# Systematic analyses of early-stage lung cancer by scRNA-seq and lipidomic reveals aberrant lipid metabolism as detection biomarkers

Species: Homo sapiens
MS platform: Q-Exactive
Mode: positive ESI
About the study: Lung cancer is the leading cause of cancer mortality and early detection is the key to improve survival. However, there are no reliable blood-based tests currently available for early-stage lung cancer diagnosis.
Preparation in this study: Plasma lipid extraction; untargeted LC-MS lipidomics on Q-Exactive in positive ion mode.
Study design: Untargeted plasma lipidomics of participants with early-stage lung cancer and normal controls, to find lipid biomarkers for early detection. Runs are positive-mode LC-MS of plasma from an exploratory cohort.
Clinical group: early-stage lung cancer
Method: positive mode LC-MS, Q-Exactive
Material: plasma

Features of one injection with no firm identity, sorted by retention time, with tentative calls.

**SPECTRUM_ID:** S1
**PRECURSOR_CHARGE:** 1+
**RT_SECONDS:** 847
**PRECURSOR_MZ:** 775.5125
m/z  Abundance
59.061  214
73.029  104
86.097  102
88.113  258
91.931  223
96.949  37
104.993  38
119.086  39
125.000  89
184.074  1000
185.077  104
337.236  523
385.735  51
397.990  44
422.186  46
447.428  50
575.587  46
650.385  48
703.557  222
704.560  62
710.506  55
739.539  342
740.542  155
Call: Mass differences fit HCl to 739.539. Small ions: 88.113 C5H14N+, 86.097 C5H12N+, 73.029 C3H5O2+, 59.061 C2H7N2+.

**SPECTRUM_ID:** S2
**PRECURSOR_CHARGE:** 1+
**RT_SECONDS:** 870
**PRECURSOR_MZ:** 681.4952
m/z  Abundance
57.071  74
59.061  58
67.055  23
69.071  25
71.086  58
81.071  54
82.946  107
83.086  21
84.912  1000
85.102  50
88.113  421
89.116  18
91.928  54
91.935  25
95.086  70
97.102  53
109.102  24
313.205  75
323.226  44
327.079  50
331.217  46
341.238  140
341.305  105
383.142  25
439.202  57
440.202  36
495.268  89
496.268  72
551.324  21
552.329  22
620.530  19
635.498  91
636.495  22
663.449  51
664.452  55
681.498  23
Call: Small ions: 97.102 C7H13+, 95.086 C7H11+, 88.113 C5H14N+, 81.071 C6H9+, 71.086 C5H11+, 59.061 C2H7N2+, 57.071 C4H9+.

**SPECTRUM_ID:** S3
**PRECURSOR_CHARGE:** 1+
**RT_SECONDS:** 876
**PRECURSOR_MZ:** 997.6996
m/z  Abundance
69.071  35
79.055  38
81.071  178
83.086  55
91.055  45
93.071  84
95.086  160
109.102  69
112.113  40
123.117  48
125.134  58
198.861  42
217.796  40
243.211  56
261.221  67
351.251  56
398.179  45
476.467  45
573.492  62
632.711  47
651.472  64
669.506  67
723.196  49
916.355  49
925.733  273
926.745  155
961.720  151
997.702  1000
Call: Mass differences fit HCl to 961.720. Small ions: 125.134 C9H17+, 112.113 C7H14N+, 109.102 C8H13+, 95.086 C7H11+, 93.071 C7H9+, 91.055 C7H7+, 83.086 C6H11+, 81.071 C6H9+, 79.055 C6H7+, 69.071 C5H9+. Possible markers: 91.055 (benzyl or tropylium).

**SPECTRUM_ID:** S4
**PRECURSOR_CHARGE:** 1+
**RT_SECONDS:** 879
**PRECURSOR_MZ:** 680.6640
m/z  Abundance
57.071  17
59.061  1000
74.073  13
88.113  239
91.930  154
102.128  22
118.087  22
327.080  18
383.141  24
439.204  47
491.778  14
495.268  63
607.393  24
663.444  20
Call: Tentative formulas, best first: C42H86N3O3+ (60% of fragment height). Small ions: 88.113 C5H14N+, 59.061 C2H7N2+.

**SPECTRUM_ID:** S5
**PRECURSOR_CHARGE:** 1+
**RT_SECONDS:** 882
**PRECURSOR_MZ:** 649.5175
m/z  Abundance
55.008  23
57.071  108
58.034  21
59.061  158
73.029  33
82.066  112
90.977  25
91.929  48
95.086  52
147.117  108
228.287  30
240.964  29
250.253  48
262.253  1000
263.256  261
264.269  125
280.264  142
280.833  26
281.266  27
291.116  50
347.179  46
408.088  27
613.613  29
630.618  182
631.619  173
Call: The ion is C38H74KO5+. This ion alone may not settle the call. Some main peaks are unassigned, so the spectrum may be mixed.

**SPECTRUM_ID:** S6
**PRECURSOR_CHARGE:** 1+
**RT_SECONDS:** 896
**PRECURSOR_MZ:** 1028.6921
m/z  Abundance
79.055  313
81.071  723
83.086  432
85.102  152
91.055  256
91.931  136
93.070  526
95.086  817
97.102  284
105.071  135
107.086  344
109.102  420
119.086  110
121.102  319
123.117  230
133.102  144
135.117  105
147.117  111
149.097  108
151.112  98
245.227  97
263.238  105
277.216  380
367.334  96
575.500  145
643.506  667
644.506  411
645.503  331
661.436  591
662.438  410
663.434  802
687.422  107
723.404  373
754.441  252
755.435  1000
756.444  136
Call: Small ions: 147.117 C11H15+, 133.102 C10H13+, 121.102 C9H13+, 109.102 C8H13+, 107.086 C8H11+, 105.071 C8H9+, 97.102 C7H13+, 95.086 C7H11+, 93.070 C7H9+, 91.055 C7H7+, 85.102 C6H13+, 83.086 C6H11+, 81.071 C6H9+, 79.055 C6H7+. Possible markers: 91.055 (benzyl or tropylium).

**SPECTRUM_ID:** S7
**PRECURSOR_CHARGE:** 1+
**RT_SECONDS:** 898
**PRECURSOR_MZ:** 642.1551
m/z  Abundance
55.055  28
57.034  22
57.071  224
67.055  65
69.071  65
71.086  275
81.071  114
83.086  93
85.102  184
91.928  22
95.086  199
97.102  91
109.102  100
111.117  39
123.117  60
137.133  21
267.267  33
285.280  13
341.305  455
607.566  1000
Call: Small ions: 109.102 C8H13+, 97.102 C7H13+, 95.086 C7H11+, 85.102 C6H13+, 83.086 C6H11+, 81.071 C6H9+, 71.086 C5H11+, 69.071 C5H9+, 67.055 C5H7+, 57.071 C4H9+.

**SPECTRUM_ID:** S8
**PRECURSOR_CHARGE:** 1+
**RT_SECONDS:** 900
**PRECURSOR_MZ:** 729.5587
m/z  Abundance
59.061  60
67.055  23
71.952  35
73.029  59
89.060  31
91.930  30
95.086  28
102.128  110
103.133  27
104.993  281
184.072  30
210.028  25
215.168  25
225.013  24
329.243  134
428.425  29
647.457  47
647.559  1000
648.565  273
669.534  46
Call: Small ions: 102.128 C6H16N+, 73.029 C3H5O2+, 59.061 C2H7N2+.

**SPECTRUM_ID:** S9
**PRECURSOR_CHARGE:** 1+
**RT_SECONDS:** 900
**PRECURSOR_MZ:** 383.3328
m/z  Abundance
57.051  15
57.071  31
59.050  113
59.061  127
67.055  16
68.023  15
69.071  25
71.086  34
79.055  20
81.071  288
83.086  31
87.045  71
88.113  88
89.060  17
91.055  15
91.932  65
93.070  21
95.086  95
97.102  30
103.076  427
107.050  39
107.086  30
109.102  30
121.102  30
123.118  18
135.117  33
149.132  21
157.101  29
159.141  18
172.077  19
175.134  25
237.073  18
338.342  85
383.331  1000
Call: The ion is C27H43O+. This scan alone may not settle the call.

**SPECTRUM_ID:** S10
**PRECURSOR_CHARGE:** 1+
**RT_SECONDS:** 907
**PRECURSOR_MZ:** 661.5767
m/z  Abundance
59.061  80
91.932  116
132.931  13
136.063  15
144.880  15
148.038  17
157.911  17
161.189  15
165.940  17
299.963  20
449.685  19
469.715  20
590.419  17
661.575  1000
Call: The ion is C40H78NaO5+. This ion alone may not settle the call.

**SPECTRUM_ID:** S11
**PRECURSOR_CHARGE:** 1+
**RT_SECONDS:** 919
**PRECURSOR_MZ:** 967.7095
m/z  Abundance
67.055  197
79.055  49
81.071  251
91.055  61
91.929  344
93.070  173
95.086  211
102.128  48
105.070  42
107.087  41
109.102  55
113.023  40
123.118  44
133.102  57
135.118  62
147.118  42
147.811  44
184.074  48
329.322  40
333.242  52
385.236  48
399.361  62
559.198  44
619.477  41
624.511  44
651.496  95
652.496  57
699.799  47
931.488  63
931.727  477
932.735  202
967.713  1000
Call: Small ions: 147.118 C11H15+, 135.118 C10H15+, 133.102 C10H13+, 123.118 C9H15+, 109.102 C8H13+, 107.087 C8H11+, 102.128 C6H16N+, 95.086 C7H11+, 93.070 C7H9+, 91.055 C7H7+, 81.071 C6H9+, 79.055 C6H7+, 67.055 C5H7+.

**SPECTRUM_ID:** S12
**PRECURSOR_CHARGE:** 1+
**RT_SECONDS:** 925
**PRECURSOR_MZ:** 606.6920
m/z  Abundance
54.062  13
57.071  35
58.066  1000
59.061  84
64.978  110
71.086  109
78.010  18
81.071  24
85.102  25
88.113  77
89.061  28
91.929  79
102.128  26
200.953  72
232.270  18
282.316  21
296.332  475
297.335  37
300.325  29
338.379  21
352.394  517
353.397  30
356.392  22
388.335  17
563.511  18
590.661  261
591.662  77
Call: Best ion formula, uncertain: C42H88N+.
Peak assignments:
- 58.066 C3H8N+
- 71.086 C5H11+
- 88.113 C5H14N+
- 296.332 C20H42N+
- 352.394 C24H50N+
- 590.661 C41H84N+

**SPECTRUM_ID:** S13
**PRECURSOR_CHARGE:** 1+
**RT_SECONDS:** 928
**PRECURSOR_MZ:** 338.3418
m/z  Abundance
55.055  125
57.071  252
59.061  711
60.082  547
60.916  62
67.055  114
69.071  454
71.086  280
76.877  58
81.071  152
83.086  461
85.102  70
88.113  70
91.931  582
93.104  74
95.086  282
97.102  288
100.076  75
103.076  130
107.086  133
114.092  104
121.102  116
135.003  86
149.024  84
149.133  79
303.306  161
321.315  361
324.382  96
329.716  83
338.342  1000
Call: C22H44NO+; most likely C22H43NO as [M+H]+. No structure assigned.
Peak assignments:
- 55.055 C4H7+
- 57.071 C4H9+
- 60.082 C3H10N+
- 67.055 C5H7+
- 69.071 C5H9+
- 71.086 C5H11+
- 81.071 C6H9+
- 83.086 C6H11+
- 85.102 C6H13+
- 88.113 C5H14N+
- 95.086 C7H11+
- 97.102 C7H13+
- 100.076 C5H10NO+
- 107.086 C8H11+
- 114.092 C6H12NO+
- 121.102 C9H13+
- 149.133 C11H17+
- 303.306 C22H39+
- 321.315 C22H41O+
- 338.342 C22H44NO+ precursor

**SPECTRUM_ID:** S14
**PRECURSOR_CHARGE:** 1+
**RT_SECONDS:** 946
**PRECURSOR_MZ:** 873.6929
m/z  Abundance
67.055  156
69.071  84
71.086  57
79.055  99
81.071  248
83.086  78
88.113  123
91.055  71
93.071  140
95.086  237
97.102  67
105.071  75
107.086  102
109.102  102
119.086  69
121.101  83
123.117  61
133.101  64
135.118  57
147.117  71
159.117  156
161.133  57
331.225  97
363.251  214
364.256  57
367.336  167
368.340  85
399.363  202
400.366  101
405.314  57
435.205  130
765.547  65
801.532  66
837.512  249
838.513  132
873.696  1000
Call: The ion is C55H94NaO6+. This ion alone may not settle the call.
Peak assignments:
- 67.055 C5H7+
- 69.071 C5H9+
- 71.086 C5H11+
- 79.055 C6H7+
- 81.071 C6H9+
- 83.086 C6H11+
- 91.055 C7H7+
- 93.071 C7H9+
- 95.086 C7H11+
- 97.102 C7H13+
- 105.071 C8H9+
- 107.086 C8H11+
- 109.102 C8H13+
- 119.086 C9H11+
- 121.101 C9H13+
- 123.117 C9H15+
- 133.101 C10H13+
- 135.118 C10H15+
- 147.117 C11H15+
- 159.117 C12H15+
- 161.133 C12H17+
- 331.225 C19H32NaO3+
- 363.251 C20H36NaO4+
- 873.696 C55H94NaO6+ precursor

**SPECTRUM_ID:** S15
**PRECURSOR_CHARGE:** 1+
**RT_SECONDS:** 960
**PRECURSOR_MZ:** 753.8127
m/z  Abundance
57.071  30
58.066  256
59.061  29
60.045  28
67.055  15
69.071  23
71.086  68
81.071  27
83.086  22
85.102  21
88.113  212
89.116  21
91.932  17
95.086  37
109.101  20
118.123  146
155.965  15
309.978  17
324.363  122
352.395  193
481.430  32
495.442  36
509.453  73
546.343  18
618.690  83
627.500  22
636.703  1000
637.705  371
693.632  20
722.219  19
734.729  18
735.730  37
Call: Small ions: 118.123 C6H16NO+, 88.113 C5H14N+, 71.086 C5H11+, 58.066 C3H8N+.

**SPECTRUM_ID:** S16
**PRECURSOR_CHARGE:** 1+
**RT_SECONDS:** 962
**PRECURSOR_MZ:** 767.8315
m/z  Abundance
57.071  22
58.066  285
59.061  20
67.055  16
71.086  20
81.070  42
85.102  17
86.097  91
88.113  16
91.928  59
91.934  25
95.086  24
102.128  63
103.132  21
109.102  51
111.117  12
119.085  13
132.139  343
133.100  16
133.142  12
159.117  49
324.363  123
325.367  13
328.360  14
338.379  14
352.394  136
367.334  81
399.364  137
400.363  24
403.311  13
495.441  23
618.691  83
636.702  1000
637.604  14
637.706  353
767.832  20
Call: Small ions: 132.139 C7H18NO+, 109.102 C8H13+, 102.128 C6H16N+, 86.097 C5H12N+, 58.066 C3H8N+.
